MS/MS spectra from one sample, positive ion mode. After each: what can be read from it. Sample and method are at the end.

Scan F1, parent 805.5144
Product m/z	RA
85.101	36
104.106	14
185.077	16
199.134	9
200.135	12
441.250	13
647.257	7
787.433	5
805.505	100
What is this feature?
By mass alone: 104.106 C5H14NO+, 85.101 C6H13+. Commonly read as 104.106 (choline), though other structures fit. Formula: undetermined. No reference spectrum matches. Eluted at 246 s.

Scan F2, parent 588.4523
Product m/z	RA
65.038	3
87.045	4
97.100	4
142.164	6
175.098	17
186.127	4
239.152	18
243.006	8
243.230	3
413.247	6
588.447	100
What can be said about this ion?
By mass alone: 97.100 C7H13+, 87.045 C4H7O2+, 65.038 C5H5+. Formula: undetermined. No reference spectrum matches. Eluted at 230 s.

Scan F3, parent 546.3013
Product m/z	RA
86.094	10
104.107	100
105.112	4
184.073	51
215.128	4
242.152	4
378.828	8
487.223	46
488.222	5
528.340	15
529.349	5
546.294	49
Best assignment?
Losses from the precursor: C3H9N to 487.223. By mass alone: 104.107 C5H14NO+. Commonly read as 104.107 (choline), though other structures fit. Ranked ion formulas (unconfirmed): C30H45NO6P+ 0.24. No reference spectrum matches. Eluted at 210 s.

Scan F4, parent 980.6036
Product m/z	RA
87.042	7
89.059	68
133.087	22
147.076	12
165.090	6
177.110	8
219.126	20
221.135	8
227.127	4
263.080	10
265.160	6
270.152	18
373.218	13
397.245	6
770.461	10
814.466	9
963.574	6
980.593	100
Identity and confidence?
By mass alone: 147.076 C5H11N2O3+, 89.059 C4H9O2+. Commonly read as 89.059 (polyethylene glycol unit), though other structures fit. Formula: undetermined. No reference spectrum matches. Eluted at 180 s.

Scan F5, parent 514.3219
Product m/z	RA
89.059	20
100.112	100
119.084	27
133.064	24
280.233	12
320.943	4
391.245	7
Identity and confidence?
By mass alone: 100.112 C6H14N+, 89.059 C4H9O2+. Commonly read as 89.059 (polyethylene glycol unit), though other structures fit. Formula: undetermined. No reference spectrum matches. Eluted at 165 s.

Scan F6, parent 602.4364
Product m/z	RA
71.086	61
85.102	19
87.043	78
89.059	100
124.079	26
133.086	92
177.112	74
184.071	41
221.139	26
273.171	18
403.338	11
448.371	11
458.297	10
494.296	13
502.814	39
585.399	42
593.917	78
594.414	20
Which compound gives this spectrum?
By mass alone: 133.086 C6H13O3+, 89.059 C4H9O2+, 87.043 C4H7O2+, 85.102 C6H13+, 71.086 C5H11+. Commonly read as 133.086 (polyethylene glycol unit), 89.059 (polyethylene glycol unit), though other structures fit. Formula: undetermined. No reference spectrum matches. Eluted at 190 s.

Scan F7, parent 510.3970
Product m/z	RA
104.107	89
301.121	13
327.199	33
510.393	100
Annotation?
Probably LPC O-18:0, C26H56NO6P, as [M+H]+. Eluted at 271 s.

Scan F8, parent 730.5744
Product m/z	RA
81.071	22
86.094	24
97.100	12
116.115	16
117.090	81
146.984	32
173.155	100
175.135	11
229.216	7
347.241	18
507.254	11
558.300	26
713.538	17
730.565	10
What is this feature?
Peaks explained: 117.090 C6H13O2+, 81.071 C6H9+. Tentative composition C37H80NO12+. Eluted at 202 s.

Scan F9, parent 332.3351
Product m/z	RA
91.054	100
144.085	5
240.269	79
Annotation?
Fragment formulas: 240.269 C16H34N+, 91.054 C7H7+. Tentatively Benzyl-dimethyl-tetradecylammonium, CCCCCCCCCCCCCC[N+](C)(C)Cc1ccccc1 or a related isomer (C23H42N, [M]+). Class: Benzene and substituted derivatives. Eluted at 198 s.
Possible structures (probability): Benzyl-dimethyl-tetradecylammonium, CCCCCCCCCCCCCC[N+](C)(C)Cc1ccccc1 as [M]+ (60%); Piptamine(antibiotic), CCCCCCCCCCCCCCCN(C)Cc1ccccc1 as [M+H]+ (4%); N-benzylhexadecan-1-amine, CCCCCCCCCCCCCCCCNCc1ccccc1 as [M+H]+ (3%); none of these (33%)

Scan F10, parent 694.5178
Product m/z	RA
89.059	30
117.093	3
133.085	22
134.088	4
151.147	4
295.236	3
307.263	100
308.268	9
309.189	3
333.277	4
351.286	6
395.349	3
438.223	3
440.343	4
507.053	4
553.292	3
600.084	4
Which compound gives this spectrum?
Fragments: 307.263 C20H35O2+, 133.085 C6H13O3+, 89.059 C4H9O2+. Ion C36H72NO11+, likely [M+NH4]+ of C36H68O11; structure open. Class: Fatty Acyls. Eluted at 226 s.
Possible structures for C36H68O11 [M+NH4]+ (probability): CCCCCC=CCC=CCCCCCCCC(=O)OCCOCCOCCOCCOCCOCCOCCOCCOCCO (in silico) (20%); none of these (80%)

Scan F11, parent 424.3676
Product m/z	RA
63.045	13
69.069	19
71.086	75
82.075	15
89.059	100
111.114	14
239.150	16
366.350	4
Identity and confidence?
Tentative composition C22H50NO6+. This spectrum alone may not be enough to confirm it. Eluted at 215 s.
Possible structures for C22H46O6 [M+NH4]+ (probability): Laureth-5, CCCCCCCCCCCCOCCOCCOCCOCCOCCO (11%); CCCCCCCCCCC(C)OCCOCCOCCOCCOCCO (9%); CCCCCCCCCC(CC)OCCOCCOCCOCCOCCO (5%); none of these (75%)

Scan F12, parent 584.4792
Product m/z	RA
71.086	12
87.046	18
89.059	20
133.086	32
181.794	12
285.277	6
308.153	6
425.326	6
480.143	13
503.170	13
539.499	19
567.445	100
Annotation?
Losses from the precursor: NH3 to 567.445. Tentative composition C30H66NO9+. This spectrum alone may not be enough to confirm it. Eluted at 238 s.
Possible structures for C30H62O9 [M+NH4]+ (probability): CCCCCCCCCCCCCCOCCOCCOCCOCCOCCOCCOCCOCCO (19%); none of these (81%)

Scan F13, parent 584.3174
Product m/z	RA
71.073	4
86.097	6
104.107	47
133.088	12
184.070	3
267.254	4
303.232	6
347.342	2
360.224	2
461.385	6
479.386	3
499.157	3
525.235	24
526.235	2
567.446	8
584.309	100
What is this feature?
By mass alone: 104.107 C5H14NO+, 86.097 C5H12N+. Commonly read as 104.107 (choline), though other structures fit. Formula: undetermined. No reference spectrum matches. Eluted at 213 s.

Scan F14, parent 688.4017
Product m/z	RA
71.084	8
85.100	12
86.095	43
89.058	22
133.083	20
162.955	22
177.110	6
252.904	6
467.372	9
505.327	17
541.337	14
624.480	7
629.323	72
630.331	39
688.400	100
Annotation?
Losses from the precursor: C3H9N to 629.323. By mass alone: 71.084 C5H11+. Formula: undetermined. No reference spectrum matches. Eluted at 232 s.

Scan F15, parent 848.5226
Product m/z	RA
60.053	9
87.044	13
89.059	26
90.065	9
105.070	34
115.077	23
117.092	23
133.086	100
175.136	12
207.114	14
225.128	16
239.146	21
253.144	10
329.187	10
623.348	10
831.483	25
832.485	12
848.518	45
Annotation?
By mass alone: 105.070 C8H9+, 89.059 C4H9O2+, 87.044 C4H7O2+. Commonly read as 89.059 (polyethylene glycol unit), though other structures fit. Formula: undetermined. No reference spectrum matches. Eluted at 182 s.

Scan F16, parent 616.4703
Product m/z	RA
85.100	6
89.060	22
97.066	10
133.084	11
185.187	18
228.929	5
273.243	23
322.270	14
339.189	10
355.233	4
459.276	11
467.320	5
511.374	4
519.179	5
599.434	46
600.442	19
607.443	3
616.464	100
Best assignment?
By mass alone: 89.060 C4H9O2+, 85.100 C6H13+. Commonly read as 89.060 (polyethylene glycol unit), though other structures fit. Formula: undetermined. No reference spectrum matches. Eluted at 187 s.

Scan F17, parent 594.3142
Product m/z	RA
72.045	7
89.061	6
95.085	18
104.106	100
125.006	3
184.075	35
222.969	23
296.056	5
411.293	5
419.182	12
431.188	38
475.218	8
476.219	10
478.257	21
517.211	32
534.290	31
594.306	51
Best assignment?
Losses from the precursor: C2H4O2 to 534.290. By mass alone: 104.106 C5H14NO+, 95.085 C7H11+, 72.045 C3H6NO+. Commonly read as 104.106 (choline), though other structures fit. Formula: undetermined. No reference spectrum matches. Eluted at 217 s.

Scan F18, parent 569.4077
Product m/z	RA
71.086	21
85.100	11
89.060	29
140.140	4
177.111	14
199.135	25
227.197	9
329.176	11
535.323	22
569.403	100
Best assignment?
By mass alone: 89.060 C4H9O2+, 85.100 C6H13+, 71.086 C5H11+. Commonly read as 89.060 (polyethylene glycol unit), though other structures fit. Formula: undetermined. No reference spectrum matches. Eluted at 260 s.

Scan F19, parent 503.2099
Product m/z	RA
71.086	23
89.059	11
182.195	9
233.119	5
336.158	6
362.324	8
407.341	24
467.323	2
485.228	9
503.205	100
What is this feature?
By mass alone: 89.059 C4H9O2+, 71.086 C5H11+. Commonly read as 89.059 (polyethylene glycol unit), though other structures fit. Formula: undetermined. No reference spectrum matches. Eluted at 186 s.

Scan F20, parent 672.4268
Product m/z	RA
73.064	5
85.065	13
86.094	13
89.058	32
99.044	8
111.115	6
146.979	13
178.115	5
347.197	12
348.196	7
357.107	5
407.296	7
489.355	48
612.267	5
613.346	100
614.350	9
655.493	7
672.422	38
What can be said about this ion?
Losses from the precursor: C3H9N to 613.346. Fragment formulas: 613.346 C30H55NaO9P+, 99.044 C5H7O2+, 85.065 C5H9O+. Probably PC 25:1;O, C33H64NO9P, as [M+Na]+. Eluted at 234 s.

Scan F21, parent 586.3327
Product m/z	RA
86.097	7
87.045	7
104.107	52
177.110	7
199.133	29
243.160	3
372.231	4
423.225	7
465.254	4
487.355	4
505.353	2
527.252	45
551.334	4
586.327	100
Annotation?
Losses from the precursor: C3H9N to 527.252. By mass alone: 104.107 C5H14NO+, 87.045 C4H7O2+, 86.097 C5H12N+. Commonly read as 104.107 (choline), though other structures fit. Formula: undetermined. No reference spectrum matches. Eluted at 231 s.

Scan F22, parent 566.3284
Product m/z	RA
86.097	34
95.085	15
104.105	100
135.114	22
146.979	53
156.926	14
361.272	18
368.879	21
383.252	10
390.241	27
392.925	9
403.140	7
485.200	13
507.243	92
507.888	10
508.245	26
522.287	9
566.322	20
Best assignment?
By mass alone: 95.085 C7H11+, 86.097 C5H12N+. Formula: undetermined. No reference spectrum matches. Eluted at 200 s.

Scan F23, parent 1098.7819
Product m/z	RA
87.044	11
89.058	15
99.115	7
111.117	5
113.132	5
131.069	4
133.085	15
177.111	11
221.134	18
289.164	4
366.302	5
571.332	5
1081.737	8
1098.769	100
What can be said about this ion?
By mass alone: 113.132 C8H17+, 111.117 C8H15+, 87.044 C4H7O2+. Formula: undetermined. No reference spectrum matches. Eluted at 191 s.

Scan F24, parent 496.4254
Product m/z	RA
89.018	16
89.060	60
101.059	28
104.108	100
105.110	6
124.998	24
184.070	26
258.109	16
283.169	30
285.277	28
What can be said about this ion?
Tentative composition C26H58NO7+. This spectrum alone may not be enough to confirm it. Eluted at 243 s.

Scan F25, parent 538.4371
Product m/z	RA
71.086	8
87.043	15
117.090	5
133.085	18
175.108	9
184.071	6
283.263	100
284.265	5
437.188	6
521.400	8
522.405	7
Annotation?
By mass alone: 87.043 C4H7O2+, 71.086 C5H11+. Formula: undetermined. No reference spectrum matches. Eluted at 253 s.

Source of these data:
Instrument: 6560 Q-TOF LC/MS
Study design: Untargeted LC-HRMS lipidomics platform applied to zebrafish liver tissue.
Sample: run type: pooled QC
Dataset: Lipidomics of zebrafish liver tissues
MassIVE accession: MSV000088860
